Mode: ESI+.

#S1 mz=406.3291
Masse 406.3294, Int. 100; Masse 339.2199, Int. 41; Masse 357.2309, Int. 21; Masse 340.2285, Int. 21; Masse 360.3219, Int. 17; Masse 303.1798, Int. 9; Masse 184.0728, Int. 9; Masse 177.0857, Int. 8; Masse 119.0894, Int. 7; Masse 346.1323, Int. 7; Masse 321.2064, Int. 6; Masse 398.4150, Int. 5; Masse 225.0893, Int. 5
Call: Neutral losses: CH2O2 to 360.3219. Best ion formula, uncertain: C25H44NO3+. This scan alone may not settle the call. Retention time: 7.6 min.

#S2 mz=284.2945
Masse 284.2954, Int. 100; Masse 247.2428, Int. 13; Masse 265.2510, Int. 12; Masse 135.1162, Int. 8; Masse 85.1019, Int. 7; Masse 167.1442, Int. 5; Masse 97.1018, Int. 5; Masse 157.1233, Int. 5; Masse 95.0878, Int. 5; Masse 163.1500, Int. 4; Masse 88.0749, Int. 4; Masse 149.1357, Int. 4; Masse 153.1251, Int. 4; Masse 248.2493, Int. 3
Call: Fragments: 135.1162 C10H15+, 85.1019 C6H13+. Best ion formula, uncertain: C18H38NO+. Retention time: 7.6 min.

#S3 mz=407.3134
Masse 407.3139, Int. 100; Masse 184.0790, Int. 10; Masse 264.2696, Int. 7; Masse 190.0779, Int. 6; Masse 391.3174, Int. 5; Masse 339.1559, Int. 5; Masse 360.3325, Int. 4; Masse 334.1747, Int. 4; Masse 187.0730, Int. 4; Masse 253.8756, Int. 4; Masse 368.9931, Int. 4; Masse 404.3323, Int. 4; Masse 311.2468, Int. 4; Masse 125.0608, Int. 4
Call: Best ion formula, uncertain: C23H44NaO4+. Another ion of the same compound would help confirm this. Retention time: 7.9 min.

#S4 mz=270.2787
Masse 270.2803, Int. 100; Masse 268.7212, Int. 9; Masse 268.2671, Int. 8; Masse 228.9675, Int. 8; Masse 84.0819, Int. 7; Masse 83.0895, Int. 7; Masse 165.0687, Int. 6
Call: Best ion formula, uncertain: C17H36NO+. This scan alone may not settle the call. Retention time: 8.0 min.

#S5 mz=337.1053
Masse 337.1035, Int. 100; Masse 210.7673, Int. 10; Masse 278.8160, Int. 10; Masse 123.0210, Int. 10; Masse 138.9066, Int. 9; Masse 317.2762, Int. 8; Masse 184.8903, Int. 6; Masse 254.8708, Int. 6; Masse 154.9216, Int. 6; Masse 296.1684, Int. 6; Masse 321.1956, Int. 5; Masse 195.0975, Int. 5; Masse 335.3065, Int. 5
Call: Best ion formula, uncertain: C18H18NaO5+. This scan alone may not settle the call. Retention time: 8.0 min.

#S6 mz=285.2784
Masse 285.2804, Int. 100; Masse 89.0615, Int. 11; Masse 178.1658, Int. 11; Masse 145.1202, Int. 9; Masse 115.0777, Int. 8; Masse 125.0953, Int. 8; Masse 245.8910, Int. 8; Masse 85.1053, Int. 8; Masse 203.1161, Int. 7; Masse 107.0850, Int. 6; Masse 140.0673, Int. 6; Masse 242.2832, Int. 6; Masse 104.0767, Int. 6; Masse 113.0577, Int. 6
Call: Likely formula C18H36O2 ([M+H]+, ion C18H37O2+). Retention time: 8.1 min.

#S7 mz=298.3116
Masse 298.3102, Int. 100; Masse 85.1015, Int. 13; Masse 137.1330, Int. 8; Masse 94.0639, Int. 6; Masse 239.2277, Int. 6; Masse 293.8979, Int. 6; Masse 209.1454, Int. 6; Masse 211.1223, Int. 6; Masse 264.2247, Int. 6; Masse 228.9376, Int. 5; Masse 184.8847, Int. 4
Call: Peaks explained: 137.1330 C10H17+, 85.1015 C6H13+. Best ion formula, uncertain: C19H40NO+. Retention time: 8.1 min.

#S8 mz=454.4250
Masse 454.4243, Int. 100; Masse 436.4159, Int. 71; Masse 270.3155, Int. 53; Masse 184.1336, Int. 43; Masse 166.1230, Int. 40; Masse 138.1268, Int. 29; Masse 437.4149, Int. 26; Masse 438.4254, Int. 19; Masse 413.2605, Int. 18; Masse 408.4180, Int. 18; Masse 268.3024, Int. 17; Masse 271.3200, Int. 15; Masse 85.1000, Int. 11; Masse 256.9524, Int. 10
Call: Neutral losses: H2O to 436.4159, CH2O2 to 408.4180. [M+H]+ of C28H55NO3; a weak lead is 10-(octadecylamino)-10-oxodecanoic acid, CCCCCCCCCCCCCCCCCCNC(=O)CCCCCCCCC(=O)O or something close to it. Likely class: Fatty Acyls. Confidence 0.60. Retention time: 8.2 min.
Structure candidates for C28H55NO3 [M+H]+, most likely first: 0.60 10-(octadecylamino)-10-oxodecanoic acid, CCCCCCCCCCCCCCCCCCNC(=O)CCCCCCCCC(=O)O | 0.40 none of these

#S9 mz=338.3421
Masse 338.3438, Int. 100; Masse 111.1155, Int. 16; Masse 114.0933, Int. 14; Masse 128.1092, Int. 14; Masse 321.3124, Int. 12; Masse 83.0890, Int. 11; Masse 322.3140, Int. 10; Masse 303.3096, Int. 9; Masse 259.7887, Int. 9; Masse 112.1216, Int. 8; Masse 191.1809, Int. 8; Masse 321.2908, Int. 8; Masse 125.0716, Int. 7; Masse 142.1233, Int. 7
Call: Ion formula C22H44NO+; adduct and structure open. Retention time: 8.3 min.

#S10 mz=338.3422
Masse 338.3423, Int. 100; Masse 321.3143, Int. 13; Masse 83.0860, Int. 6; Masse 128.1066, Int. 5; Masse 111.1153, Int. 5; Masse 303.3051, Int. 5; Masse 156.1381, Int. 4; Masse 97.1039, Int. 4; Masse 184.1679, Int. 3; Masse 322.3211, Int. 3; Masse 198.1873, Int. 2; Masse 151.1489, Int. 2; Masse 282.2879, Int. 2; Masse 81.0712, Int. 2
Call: Neutral losses: NH3 to 321.3143, H2O + NH3 to 303.3051. Fragment formulas: 321.3143 C22H41O+, 303.3051 C22H39+, 156.1381 C9H18NO+, 151.1489 C11H19+, 128.1066 C7H14NO+, 83.0860 C6H11+. Likely formula C22H43NO ([M+H]+, ion C22H44NO+). Likely class: Fatty Acyls. Confidence 0.90. Retention time: 8.3 min.

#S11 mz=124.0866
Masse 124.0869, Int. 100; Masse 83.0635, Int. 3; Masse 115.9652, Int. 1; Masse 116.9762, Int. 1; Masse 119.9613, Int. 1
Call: Ion formula C6H10N3+; adduct and structure open. This scan alone may not settle the call. Retention time: 8.5 min.

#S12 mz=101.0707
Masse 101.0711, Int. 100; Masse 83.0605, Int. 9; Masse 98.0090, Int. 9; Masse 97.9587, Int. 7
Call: Neutral losses: H2O to 83.0605. Likely formula C4H8N2O ([M+H]+, ion C4H9N2O+). Retention time: 8.6 min.

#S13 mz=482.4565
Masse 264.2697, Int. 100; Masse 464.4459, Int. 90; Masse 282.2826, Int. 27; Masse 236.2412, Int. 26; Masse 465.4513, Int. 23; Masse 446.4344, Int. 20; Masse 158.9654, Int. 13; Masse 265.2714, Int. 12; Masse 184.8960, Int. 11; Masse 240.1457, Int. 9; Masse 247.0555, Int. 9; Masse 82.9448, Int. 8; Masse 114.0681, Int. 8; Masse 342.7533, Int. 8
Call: Neutral losses: H2O to 464.4459, 2 H2O to 446.4344. Best ion formula, uncertain: C30H60NO3+. Another ion of the same compound would help confirm this. Confidence 0.87. Retention time: 8.7 min.

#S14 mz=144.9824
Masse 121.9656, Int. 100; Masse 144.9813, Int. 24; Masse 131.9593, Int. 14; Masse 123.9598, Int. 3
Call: Likely inorganic or metal-containing ion. Confidence 0.80. Retention time: 8.7 min.

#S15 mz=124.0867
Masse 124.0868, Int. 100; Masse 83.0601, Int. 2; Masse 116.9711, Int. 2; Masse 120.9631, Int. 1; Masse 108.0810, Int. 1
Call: Best ion formula, uncertain: C6H10N3+. Retention time: 8.7 min.

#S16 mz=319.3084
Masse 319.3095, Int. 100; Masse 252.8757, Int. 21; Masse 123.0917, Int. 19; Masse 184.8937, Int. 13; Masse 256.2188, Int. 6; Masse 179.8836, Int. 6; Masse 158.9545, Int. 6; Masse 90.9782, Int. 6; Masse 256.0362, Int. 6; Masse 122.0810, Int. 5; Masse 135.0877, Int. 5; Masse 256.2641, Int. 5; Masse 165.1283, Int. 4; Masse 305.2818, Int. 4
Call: Best ion formula, uncertain: C21H39N2+. This scan alone may not settle the call. Retention time: 8.7 min.

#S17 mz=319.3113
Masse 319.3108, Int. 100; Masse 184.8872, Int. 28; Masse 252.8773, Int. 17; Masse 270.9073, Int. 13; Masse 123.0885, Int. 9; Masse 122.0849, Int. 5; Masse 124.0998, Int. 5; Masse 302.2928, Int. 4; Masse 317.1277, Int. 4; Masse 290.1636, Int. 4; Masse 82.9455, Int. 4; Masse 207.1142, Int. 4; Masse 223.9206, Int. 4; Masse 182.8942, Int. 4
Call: Best ion formula, uncertain: C21H39N2+. This scan alone may not settle the call. Retention time: 8.8 min.

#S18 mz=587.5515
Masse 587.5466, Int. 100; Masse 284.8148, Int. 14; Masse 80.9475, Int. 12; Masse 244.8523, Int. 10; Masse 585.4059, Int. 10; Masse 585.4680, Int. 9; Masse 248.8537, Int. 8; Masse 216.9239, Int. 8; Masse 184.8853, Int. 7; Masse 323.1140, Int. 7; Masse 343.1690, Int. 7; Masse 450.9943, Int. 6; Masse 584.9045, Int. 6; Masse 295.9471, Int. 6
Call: Best ion formula, uncertain: C36H72N2NaO2+. Another ion of the same compound would help confirm this. Retention time: 8.8 min.

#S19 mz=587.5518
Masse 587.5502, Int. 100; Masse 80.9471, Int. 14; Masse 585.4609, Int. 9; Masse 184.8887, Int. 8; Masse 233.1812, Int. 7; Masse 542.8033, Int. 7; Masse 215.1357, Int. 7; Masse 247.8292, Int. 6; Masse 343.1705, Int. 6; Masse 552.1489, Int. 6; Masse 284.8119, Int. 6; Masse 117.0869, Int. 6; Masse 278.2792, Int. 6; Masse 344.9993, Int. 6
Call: Best ion formula, uncertain: C36H72N2NaO2+. Another ion of the same compound would help confirm this. Retention time: 8.8 min.

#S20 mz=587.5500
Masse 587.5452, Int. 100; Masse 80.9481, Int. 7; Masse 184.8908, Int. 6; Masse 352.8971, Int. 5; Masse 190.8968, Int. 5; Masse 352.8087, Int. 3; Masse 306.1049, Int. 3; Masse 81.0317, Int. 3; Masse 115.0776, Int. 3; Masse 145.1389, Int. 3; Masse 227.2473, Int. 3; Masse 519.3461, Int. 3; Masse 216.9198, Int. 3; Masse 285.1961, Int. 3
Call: Best ion formula, uncertain: C36H72N2NaO2+. Another ion of the same compound would help confirm this. Retention time: 8.8 min.

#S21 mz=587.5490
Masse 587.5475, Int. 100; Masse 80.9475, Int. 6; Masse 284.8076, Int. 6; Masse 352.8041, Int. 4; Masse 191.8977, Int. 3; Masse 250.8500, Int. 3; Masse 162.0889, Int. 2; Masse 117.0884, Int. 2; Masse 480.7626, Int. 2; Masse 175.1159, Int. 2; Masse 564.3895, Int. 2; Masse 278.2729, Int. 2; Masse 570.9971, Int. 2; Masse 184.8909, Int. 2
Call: Best ion formula, uncertain: C36H72N2NaO2+. Another ion of the same compound would help confirm this. Retention time: 8.9 min.

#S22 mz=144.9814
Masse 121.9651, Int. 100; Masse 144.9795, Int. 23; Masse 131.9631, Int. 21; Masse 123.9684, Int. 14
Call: Likely inorganic or metal-containing ion. Confidence 0.80. Retention time: 8.9 min.

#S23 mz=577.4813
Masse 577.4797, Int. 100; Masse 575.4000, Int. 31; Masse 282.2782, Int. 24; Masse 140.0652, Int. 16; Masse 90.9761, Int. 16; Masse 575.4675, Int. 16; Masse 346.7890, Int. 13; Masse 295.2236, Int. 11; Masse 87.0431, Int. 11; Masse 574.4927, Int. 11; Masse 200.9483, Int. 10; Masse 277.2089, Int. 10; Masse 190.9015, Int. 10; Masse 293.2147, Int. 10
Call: Best ion formula, uncertain: C34H66NaO5+. This scan alone may not settle the call. Retention time: 8.9 min.

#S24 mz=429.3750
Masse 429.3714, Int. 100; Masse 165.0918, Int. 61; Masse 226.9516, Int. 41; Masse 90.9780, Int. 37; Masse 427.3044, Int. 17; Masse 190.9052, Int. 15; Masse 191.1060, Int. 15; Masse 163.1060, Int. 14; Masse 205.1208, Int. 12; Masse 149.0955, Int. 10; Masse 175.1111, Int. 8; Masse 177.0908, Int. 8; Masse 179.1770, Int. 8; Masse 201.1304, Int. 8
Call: Ion formula C29H49O2+; adduct and structure open. This scan alone may not settle the call. Retention time: 9.1 min.

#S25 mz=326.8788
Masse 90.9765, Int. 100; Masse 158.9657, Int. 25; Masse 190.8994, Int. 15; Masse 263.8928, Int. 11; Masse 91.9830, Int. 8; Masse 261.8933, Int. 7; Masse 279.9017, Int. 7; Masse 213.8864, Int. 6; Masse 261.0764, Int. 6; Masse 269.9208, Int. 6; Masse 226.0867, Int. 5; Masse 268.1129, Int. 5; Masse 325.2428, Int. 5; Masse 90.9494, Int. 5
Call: Likely inorganic or metal-containing ion. This scan alone may not settle the call. Confidence 0.77. Retention time: 9.1 min.

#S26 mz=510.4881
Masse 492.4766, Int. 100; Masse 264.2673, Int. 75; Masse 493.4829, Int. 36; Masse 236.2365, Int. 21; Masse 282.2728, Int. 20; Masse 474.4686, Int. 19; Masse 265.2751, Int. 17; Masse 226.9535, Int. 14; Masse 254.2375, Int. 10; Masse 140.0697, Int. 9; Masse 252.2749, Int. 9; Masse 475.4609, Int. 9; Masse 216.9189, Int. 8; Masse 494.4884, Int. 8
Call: Neutral losses: H2O to 492.4766, 2 H2O to 474.4686. Likely formula C32H63NO3 ([M+H]+, ion C32H64NO3+). Likely class: Sphingolipids. This scan alone may not settle the call. Confidence 0.75. Retention time: 9.2 min.

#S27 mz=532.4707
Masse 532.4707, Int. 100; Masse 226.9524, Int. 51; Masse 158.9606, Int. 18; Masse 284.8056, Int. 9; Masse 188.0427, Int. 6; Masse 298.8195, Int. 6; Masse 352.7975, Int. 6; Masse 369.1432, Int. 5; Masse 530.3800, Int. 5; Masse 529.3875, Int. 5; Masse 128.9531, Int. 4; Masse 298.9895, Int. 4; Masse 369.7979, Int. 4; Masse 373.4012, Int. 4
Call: Ion formula C32H63NNaO3+; adduct and structure open. Another ion of the same compound would help confirm this. Retention time: 9.2 min.

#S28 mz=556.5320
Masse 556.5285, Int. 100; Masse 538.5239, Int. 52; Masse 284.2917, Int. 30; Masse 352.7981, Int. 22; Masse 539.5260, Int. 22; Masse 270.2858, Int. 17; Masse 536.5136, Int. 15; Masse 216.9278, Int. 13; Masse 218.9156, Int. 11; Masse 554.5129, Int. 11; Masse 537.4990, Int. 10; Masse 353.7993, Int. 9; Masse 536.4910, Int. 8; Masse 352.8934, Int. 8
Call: Neutral losses: H2O to 538.5239. Best ion formula, uncertain: C34H70NO4+. Retention time: 9.2 min.

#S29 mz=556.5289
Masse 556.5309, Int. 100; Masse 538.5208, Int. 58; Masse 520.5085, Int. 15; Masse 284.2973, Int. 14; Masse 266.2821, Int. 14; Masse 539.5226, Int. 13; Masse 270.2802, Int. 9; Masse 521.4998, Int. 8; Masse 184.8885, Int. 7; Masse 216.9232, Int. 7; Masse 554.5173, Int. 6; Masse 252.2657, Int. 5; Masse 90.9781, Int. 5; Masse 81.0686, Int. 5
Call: Neutral losses: H2O to 538.5208, 2 H2O to 520.5085. A weak lead: Cer 34:0;O3, C34H69NO4, [M+H]+. Confidence 0.58. Retention time: 9.3 min.

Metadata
Species: Homo sapiens
MS platform: impact
Method: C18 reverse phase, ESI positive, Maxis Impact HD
Material: feces
Extract: ethanol-water (9:1)
Clinical group: healthy
Time: day 24
Dataset: Malawi Legume Study
MassIVE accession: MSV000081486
